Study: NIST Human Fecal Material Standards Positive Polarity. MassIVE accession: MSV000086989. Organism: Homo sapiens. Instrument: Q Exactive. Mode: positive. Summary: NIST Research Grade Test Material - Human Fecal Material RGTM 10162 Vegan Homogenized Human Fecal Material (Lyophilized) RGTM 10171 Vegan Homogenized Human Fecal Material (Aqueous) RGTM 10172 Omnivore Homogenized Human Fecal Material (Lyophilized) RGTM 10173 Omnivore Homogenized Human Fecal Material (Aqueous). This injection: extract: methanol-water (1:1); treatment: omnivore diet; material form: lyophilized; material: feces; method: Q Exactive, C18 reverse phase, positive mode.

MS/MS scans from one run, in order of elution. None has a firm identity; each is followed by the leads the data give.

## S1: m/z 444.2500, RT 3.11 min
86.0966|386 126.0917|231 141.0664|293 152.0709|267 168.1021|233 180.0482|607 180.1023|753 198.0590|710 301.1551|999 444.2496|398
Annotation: By mass alone: 152.0709 C8H10NO2+, 141.0664 C6H9N2O2+, 126.0917 C7H12NO+, 86.0966 C5H12N+. Possible markers: 86.0966 (leucine or isoleucine immonium).

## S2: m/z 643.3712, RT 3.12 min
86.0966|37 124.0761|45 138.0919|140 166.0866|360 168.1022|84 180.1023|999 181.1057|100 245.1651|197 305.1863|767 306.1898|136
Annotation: Ranked ion formulas (unconfirmed): C34H51N4O8+ 0.23. By mass alone: 138.0919 C8H12NO+.

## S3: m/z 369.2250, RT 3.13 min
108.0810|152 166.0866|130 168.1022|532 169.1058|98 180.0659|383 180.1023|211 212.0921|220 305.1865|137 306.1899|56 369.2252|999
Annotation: Best ion formula, uncertain: C18H34NaO6+. This ion alone may not settle the call. Much of the strong signal is not assigned to this ion.

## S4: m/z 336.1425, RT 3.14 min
124.0761|114(C7H10NO+) 126.0916|110(C7H12NO+) 133.0651|97(C9H9O+) 164.0706|139(C9H10NO2+ loss of C6H13NaO4) 182.0818|121(C9H12NO3+ loss of C6H11NaO3) 192.1024|99(C11H14NO2+ loss of C4H9NaO4) 210.1129|999(C11H16NO3+ loss of C4H7NaO3) 211.1165|196 318.1312|84(C15H21NNaO5+ loss of H2O) 336.1421|552(C15H23NNaO6+ precursor)
Annotation: Best ion formula, uncertain: C15H23NNaO6+. This ion alone may not settle the call.

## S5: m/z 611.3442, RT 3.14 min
70.0655|126(C4H8N+) 86.0966|126(C5H12N+) 124.0761|174(C7H10NO+) 142.0867|107(C7H12NO2+) 166.0866|248(C9H12NO2+) 180.1023|387(C10H14NO2+) 345.1812|999(C19H25N2O4+) 346.1845|196 470.2651|274(C26H36N3O5+ loss of C7H11NO2) 486.2600|127(C26H36N3O6+ loss of C7H11NO)
Annotation: C33H47N4O7+; most likely C33H46N4O7 as [M+H]+. No structure assigned. Likely class: Tetrapyrroles and derivatives.
Structure candidates for C33H46N4O7 [M+H]+, most likely first: 0.09 CCC1C(C=C2NC(Cc3[nH]c(CC4NC(=O)C(C(C)O)=C4C)c(C)c3CCC(=O)O)=C(CCC(=O)O)C2C)NC(=O)C1C | 0.07 CCC1C(CC2=NC(Cc3[nH]c(CC4NC(=O)C(CCO)=C4C)c(C)c3CCC(=O)O)C(CCC(=O)O)=C2C)NC(=O)C1C (in silico) | 0.04 CCC1=C(C)C(Cc2[nH]c(Cc3[nH]c(CC4NC(=O)C(C)C4CCO)c(C)c3CCC(=O)O)c(CCC(=O)O)c2C)NC1=O (in silico) | 0.80 none of these

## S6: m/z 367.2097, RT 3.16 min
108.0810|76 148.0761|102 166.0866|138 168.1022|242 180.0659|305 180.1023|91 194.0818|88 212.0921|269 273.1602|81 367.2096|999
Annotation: By mass alone: 108.0810 C7H10N+.

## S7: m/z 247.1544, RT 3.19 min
81.0701|184(C6H9+ loss of C6H14O5) 105.0701|268(C8H9+ loss of C4H14O5) 107.0858|233(C8H11+ loss of C4H12O5) 123.1171|232(C9H15+ loss of C3H8O5) 124.0873|572 147.1172|774(C11H15+ loss of CH8O5) 165.1277|999(C11H17O+ loss of CH6O4) 166.1311|152 183.1385|254(C11H19O2+ loss of CH2O2 + H2O) 229.1437|249(C12H21O4+ loss of H2O)
Annotation: Tentatively 5-hydroxydodecanedioic acid, O=C(O)CCCCCCC(O)CCCC(=O)O or a related isomer (C12H22O5, [M+H]+).
Structure candidates for C12H22O5 [M+H]+, most likely first: 0.10 3-hydroxydodecanedioic acid, O=C(O)CCCCCCCCC(O)CC(=O)O | 0.04 5-hydroxydodecanedioic acid, O=C(O)CCCCCCC(O)CCCC(=O)O | 0.04 2-hydroxydodecanedioic acid, O=C(O)CCCCCCCCCC(O)C(=O)O | 0.82 none of these

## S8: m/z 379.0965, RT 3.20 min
70.0655|335(C4H8N+) 236.0379|999(C11H10NO3S+ loss of C6H9NO3) 236.0918|212(C12H14NO4+ loss of C5H5NO2S) 237.0412|123 254.1025|978(C12H16NO5+ loss of C5H3NOS) 255.1044|171 303.1346|118(C16H19N2O4+ loss of CO2S) 315.1230|115 333.0908|209(C16H17N2O4S+ loss of CH2O2) 379.0964|250(C17H19N2O6S+ precursor)
Annotation: C17H19N2O6S+; most likely C17H18N2O6S as [M+H]+. No structure assigned. This scan alone may not settle the call.

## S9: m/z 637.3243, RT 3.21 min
180.1023|28 271.1443|59(C16H19N2O2+) 285.1597|23 329.1496|23 343.1656|330(C19H23N2O4+) 344.1732|999(C19H24N2O4+•) 345.1768|205 469.2573|36 512.2407|18 637.3239|21(C34H45N4O8+ precursor)
Annotation: C34H45N4O8+; most likely C17H22N2O4 as [2M+H]+. No structure assigned. This ion alone may not settle the call.

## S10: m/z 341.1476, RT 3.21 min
55.0548|196(C4H7+) 83.0858|304(C6H11+) 126.0917|933(C7H12NO+) 127.0950|117 184.0432|93 202.0843|63(C10H13NNaO2+ loss of C7H9NO2) 212.1287|70(C11H18NO3+ loss of C6H4NNaO) 217.0712|471(C10H12NNaO3+•) 218.0742|56 341.1476|999(C17H22N2NaO4+ precursor)
Annotation: C17H22N2NaO4+; most likely C17H22N2O4 as [M+Na]+. No structure assigned. This ion alone may not settle the call.

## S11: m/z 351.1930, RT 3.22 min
136.0762|102(C8H10NO+) 138.0918|117(C8H12NO+) 148.0761|439(C9H10NO+) 166.0866|999(C9H12NO2+ loss of C9H15NO3) 167.0898|85 194.0818|96(C10H12NO3+ loss of C8H15NO2) 231.1495|149(C14H19N2O+ loss of C4H8O4) 273.1601|273(C16H21N2O2+ loss of C2H6O3) 291.1707|189(C16H23N2O3+ loss of C2H4O2) 319.1656|71(C17H23N2O4+ loss of CH4O)
Annotation: Best ion formula, uncertain: C18H27N2O5+.

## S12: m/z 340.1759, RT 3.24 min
55.0548|173(C4H7+) 83.0858|309(C6H11+) 126.0917|999(C7H12NO+) 127.0950|77 164.0708|188(C9H10NO2+ loss of C8H16O4) 182.0817|79(C9H12NO3+ loss of C8H14O3) 196.0976|84(C10H14NO3+ loss of C7H12O3) 212.1288|63(C11H18NO3+ loss of C6H8O3) 217.0712|130(C9H13O6+ loss of C8H13N) 340.1754|196(C17H26NO6+ precursor)
Annotation: Best ion formula, uncertain: C17H26NO6+. This scan alone may not settle the call.

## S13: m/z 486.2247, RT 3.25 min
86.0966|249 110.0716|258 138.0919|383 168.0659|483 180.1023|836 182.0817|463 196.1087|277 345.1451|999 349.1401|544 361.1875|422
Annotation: Ranked ion formulas (unconfirmed): C25H32N3O7+ 0.08. By mass alone: 168.0659 C8H10NO3+, 138.0919 C8H12NO+, 110.0716 C5H8N3+, 86.0966 C5H12N+. Possible markers: 110.0716 (histidine immonium), 86.0966 (leucine or isoleucine immonium).

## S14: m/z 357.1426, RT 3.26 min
72.0807|32 86.0961|92(C5H12N+) 126.0917|41(C7H12NO+) 185.1657|46 281.1264|376(C15H18N2NaO2+ loss of C2H4O3) 282.1299|61 325.1163|999(C16H18N2NaO4+ loss of CH4O) 326.1197|182 339.1685|34 357.1428|371(C17H22N2NaO5+ precursor)
Annotation: C17H22N2NaO5+; most likely C17H22N2O5 as [M+Na]+. No structure assigned. This scan alone may not settle the call.

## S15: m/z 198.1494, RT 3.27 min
55.0548|177(C4H7+ loss of C7H13NO2) 83.0858|328(C6H11+ loss of C5H9NO2) 84.0891|28 106.9922|24 125.0030|17 126.0917|999(C7H12NO+ loss of C4H8O) 127.0951|75 128.9512|25 158.0029|23 198.1495|106(C11H20NO2+ precursor)
Annotation: Best ion formula, uncertain: C11H20NO2+.
